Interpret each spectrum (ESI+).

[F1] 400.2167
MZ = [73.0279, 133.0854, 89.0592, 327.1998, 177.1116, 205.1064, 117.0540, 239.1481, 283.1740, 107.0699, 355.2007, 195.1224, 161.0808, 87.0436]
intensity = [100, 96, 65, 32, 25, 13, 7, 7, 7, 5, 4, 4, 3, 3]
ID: Tentative composition C16H34NO10+. Estimated probability 0.65. Retention 4.4 min.
Ranked candidates for C16H30O10 [M+NH4]+: O=C(O)CCOCCOCCOCCOCCOCCOCCC(=O)O: 0.38; O=COCCOCCOCCOCCOCCOCCOCCOC=O (in silico): 0.03; something else: 0.59
Fragment ions: 327.1998 C14H31O8+ loss of C2H3NO2; 283.1740 C12H27O7+; 239.1481 C10H23O6+; 205.1064 C9H17O5+; 177.1116 C8H17O4+; 133.0854 C6H13O3+; 117.0540 C5H9O3+; 107.0699 C4H11O3+; 89.0592 C4H9O2+; 73.0279 C3H5O2+

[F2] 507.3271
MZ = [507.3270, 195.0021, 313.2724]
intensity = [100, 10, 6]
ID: Tentative composition C27H48NaO7+. Another ion of the same compound would help confirm this. Retention 10.0 min.

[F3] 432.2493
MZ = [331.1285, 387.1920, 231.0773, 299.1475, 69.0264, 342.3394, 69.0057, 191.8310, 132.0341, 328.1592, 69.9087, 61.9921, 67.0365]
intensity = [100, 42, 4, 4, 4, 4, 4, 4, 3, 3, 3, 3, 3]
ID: Losses from the precursor: C2H7N to 387.1920. Retention 8.5 min.

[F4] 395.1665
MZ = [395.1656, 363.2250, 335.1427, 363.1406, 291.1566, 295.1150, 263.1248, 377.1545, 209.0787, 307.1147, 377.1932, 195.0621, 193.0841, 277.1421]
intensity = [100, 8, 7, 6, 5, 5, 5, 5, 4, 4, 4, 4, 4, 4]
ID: Tentative composition C18H28NaO8+. Estimated probability 0.81. Retention 5.5 min.
Fragment ions: 395.1656 C18H28NaO8+ (precursor); 377.1545 C18H26NaO7+ loss of H2O; 363.1406 C17H24NaO7+ loss of CH4O; 307.1147 C14H20NaO6+ loss of C4H8O2; 295.1150 C13H20NaO6+; 277.1421 C16H21O4+; 263.1248 C13H20NaO4+; 195.0621 C8H12NaO4+; 193.0841 C11H13O3+

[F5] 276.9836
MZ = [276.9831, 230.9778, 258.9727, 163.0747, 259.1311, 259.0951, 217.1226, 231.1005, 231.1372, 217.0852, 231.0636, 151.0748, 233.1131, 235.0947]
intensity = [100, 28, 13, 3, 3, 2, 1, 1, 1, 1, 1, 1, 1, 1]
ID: Reads as inorganic or metal-containing ion. Estimated probability 0.80. Retention 4.4 min.

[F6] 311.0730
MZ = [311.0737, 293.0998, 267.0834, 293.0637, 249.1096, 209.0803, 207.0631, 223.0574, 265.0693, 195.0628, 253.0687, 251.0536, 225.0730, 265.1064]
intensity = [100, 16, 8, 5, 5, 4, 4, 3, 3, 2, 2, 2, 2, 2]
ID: Tentative composition C12H16NaO8+. A better scan would help confirm this. Retention 2.5 min.

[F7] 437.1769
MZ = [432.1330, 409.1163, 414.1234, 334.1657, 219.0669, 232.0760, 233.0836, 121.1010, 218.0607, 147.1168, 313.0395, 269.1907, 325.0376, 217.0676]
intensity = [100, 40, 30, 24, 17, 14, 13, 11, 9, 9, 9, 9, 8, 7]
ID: Fragments with one fitting formula: 121.1010 C9H13+. Retention 9.0 min.

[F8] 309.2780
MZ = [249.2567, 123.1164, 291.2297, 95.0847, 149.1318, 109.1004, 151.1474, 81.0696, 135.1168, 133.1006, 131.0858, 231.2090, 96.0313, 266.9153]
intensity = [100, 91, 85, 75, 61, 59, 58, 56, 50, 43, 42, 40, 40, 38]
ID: C20H37O2+; most likely C20H36O2 as [M+H]+. No structure assigned. Estimated probability 0.87. Retention 9.6 min.
Ranked candidates for C20H36O2 [M+H]+: Octadeca-3,13-dienyl acetate, CCCCC=CCCCCCCCCC=CCCOC(C)=O: 0.30; Sclareol, C=CC(C)(O)CCC1C(C)(O)CCC2C(C)(C)CCCC21C: 0.16; Linoleyl acetate, CCCCCC=CCC=CCCCCCCCCOC(C)=O: 0.10; 2,13-Octadecadien-1-ol, 1-acetate, (2Z,13Z)-, CCCCC=CCCCCCCCCCC=CCOC(C)=O: 0.06; something else: 0.38
Fragment ions: 249.2567 C18H33+ loss of C2H4O2; 231.2090 C17H27+ loss of C3H10O2; 151.1474 C11H19+; 149.1318 C11H17+; 135.1168 C10H15+; 133.1006 C10H13+; 131.0858 C10H11+; 123.1164 C9H15+; 109.1004 C8H13+; 95.0847 C7H11+; 81.0696 C6H9+

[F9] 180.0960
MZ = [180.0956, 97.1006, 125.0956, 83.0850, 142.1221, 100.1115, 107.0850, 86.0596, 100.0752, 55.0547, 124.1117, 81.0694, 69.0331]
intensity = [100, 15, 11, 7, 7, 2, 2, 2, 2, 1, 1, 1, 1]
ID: [M+H]+ of C8H16ClNO; best candidate, uncertain: 8-chlorooctanamide, NC(=O)CCCCCCCCl. The selected precursor is its M+2 isotope peak. Estimated probability 0.53. Retention 5.7 min.

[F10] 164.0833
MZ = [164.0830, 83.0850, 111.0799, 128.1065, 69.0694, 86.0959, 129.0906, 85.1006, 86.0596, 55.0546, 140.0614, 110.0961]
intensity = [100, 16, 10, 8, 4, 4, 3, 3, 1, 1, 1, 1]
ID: Tentative composition C7H15ClNO+. Estimated probability 0.59. Retention 4.7 min.
Ranked candidates for C7H14ClNO [M+H]+: 7-chloroheptanamide, NC(=O)CCCCCCCl: 0.23; something else: 0.77
Fragment ions: 164.0830 C7H15ClNO+ (precursor); 128.1065 C7H14NO+ loss of HCl; 110.0961 C7H12N+ loss of H3ClO; 86.0959 C5H12N+ loss of C2H3ClO; 86.0596 C4H8NO+ loss of C3H7Cl; 85.1006 C6H13+ loss of CH2ClNO; 83.0850 C6H11+ loss of CH4ClNO; 69.0694 C5H9+ loss of C2H6ClNO; 55.0546 C4H7+

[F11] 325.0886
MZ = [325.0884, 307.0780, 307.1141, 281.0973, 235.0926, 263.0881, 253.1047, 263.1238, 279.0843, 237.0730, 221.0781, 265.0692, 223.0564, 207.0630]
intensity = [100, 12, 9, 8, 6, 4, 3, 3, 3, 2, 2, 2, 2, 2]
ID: C13H18NaO8+; most likely C13H18O8 as [M+Na]+. No structure assigned. Estimated probability 0.90. Retention 2.5 min.
Fragment ions: 325.0884 C13H18NaO8+ (precursor); 307.0780 C13H16NaO7+ loss of H2O; 265.0692 C13H13O6+ loss of H5NaO2; 263.0881 C12H16NaO5+ loss of CH2O3; 237.0730 C10H14NaO5+ loss of C3H4O3; 235.0926 C11H16NaO4+ loss of C2H2O4; 223.0564 C9H12NaO5+; 221.0781 C10H14NaO4+

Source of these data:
Source given for the study: environmental samples
MS platform: LTQ Orbitrap Elite
This injection: material: sea spray aerosol on filter
Title: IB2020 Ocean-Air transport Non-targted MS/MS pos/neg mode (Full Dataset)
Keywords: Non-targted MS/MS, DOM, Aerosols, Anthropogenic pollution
